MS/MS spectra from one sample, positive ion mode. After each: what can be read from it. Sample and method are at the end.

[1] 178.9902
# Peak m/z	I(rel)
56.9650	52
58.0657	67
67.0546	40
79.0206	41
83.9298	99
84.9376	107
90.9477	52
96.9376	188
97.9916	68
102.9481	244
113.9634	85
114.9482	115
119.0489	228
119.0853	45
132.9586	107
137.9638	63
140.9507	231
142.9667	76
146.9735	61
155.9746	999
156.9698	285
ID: Likely inorganic or metal-containing ion. Estimated probability 0.80. Elutes at 311 s.

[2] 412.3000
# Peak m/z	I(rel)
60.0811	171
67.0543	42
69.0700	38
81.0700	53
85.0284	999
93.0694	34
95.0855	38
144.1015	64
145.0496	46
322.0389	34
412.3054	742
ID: Small ions: 144.1015 C7H14NO2+, 85.0284 C4H5O2+, 81.0700 C6H9+, 60.0811 C3H10N+. Possible markers: 85.0284 (the acylcarnitine marker). Elutes at 316 s.

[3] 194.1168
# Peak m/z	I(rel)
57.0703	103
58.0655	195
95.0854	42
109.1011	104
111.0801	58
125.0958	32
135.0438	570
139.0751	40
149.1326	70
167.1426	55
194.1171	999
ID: Losses from the precursor: C3H9N to 135.0438. C11H16NO2+; most likely C11H16NO2 as [M]+. No structure assigned. Estimated probability 0.81. Elutes at 287 s.
Candidates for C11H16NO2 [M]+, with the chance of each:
- (4-carboxyphenyl)methyl-trimethylazanium, C[N+](C)(C)Cc1ccc(C(=O)O)cc1 (46%)
- something else (54%)

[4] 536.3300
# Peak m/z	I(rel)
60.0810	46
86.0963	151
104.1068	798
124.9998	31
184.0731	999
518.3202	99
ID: A weak lead: LPC 18:2;O, C26H50NO8P, [M+H]+. Estimated probability 0.95. Elutes at 299 s.

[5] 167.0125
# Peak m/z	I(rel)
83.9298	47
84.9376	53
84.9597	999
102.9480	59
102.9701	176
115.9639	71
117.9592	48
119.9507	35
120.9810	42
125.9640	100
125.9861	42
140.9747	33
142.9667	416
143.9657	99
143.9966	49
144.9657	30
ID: Likely inorganic or metal-containing ion. Estimated probability 0.80. Elutes at 302 s.

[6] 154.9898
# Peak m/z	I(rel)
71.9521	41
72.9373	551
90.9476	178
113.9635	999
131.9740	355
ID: Likely inorganic or metal-containing ion. Estimated probability 0.80. Elutes at 301 s.

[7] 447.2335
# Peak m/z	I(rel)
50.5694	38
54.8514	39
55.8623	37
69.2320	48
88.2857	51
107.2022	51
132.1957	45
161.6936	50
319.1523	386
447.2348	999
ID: The ion is C23H36NaO7+. This scan alone may not settle the call. Estimated probability 0.90. Elutes at 306 s.

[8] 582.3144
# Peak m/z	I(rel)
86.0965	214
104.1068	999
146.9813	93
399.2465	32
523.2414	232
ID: Losses from the precursor: C3H9N to 523.2414. A weak lead: PC 20:3, C28H50NO8P, [M+Na]+. Estimated probability 0.59. Elutes at 302 s.

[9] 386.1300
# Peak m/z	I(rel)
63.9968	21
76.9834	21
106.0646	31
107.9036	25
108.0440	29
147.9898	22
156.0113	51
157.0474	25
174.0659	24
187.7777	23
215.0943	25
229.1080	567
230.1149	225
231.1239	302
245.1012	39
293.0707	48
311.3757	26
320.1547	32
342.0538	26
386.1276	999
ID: Small ions: 108.0440 C6H6NO+, 106.0646 C7H8N+. Elutes at 309 s.

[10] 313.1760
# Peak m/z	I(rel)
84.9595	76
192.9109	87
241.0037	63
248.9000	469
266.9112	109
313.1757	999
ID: The ion is C18H26NaO3+. This ion alone may not settle the call. Elutes at 312 s.

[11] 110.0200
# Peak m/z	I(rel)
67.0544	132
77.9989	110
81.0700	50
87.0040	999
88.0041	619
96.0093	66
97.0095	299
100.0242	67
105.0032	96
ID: Reads as magnesium adduct ion (MgC2H4N3O+). Estimated probability 0.91. Elutes at 292 s.

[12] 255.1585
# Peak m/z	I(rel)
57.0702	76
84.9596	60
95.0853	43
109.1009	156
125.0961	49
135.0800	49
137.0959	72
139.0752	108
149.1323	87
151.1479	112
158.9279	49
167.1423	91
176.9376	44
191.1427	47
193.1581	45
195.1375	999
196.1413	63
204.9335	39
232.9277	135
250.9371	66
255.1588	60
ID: Losses from the precursor: C2H4O2 to 195.1375, C6H10O4 to 109.1009. C14H23O4+; most likely C14H22O4 as [M+H]+. No structure assigned. Estimated probability 0.90. Elutes at 288 s.

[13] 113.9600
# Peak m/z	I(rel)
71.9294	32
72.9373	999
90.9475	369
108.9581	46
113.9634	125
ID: Likely inorganic or metal-containing ion. Estimated probability 0.80. Elutes at 292 s.

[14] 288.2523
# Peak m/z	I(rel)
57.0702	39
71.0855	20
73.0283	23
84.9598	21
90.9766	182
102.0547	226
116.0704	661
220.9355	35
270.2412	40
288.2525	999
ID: Likely 2-(dodecylamino)-3-hydroxybutanoic acid, CCCCCCCCCCCCNC(C(=O)O)C(C)O or a close isomer (C16H33NO3, [M+H]+). Class: Carboxylic acids and derivatives. Estimated probability 0.80. Elutes at 310 s.
Candidates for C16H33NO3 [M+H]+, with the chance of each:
- 2-(dodecylamino)-3-hydroxybutanoic acid, CCCCCCCCCCCCNC(C(=O)O)C(C)O (35%)
- 3-[2-hydroxydodecyl(methyl)amino]propanoic acid, CCCCCCCCCCC(O)CN(C)CCC(=O)O (6%)
- something else (59%)

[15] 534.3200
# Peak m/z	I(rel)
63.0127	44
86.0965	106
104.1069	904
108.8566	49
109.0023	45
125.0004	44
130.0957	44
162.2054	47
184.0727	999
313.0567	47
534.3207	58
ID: Probably PC 18:2, C26H48NO8P, as [M+H]+. Estimated probability 0.88. Elutes at 310 s.

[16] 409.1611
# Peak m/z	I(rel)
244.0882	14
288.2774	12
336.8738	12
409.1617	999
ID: The ion is C22H26NaO6+. This scan alone may not settle the call. Elutes at 304 s.

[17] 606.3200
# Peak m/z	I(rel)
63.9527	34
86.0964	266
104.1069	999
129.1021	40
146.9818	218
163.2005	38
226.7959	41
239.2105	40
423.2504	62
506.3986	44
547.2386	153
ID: Small ions: 104.1069 C5H14NO+, 86.0964 C5H12N+. Possible markers: 104.1069 (choline), 86.0964 (leucine or isoleucine immonium). Elutes at 303 s.

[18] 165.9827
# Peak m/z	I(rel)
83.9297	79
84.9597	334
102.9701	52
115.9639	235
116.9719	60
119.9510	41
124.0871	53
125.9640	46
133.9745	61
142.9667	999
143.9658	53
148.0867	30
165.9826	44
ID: Likely inorganic or metal-containing ion. Estimated probability 0.80. Elutes at 313 s.

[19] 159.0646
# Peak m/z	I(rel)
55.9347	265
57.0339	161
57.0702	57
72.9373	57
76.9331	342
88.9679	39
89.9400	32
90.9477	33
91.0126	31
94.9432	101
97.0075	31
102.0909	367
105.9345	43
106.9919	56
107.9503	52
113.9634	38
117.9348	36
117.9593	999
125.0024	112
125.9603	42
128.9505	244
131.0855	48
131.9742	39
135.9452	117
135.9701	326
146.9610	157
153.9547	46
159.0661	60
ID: Ion formula probably C7H11O4+. This scan alone may not settle the call. Much of the strong signal is not assigned to this ion. Elutes at 289 s.

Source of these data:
Species: Mus musculus
Mass spectrometer: Q Exactive
Study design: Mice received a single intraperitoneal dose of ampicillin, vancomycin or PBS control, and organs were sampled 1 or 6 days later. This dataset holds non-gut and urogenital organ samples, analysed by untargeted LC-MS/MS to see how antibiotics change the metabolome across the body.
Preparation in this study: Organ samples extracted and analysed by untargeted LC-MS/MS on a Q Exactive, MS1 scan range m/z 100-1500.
Material: lung
Sex: female
Title: ABX 3D Mouse Plates 22-28
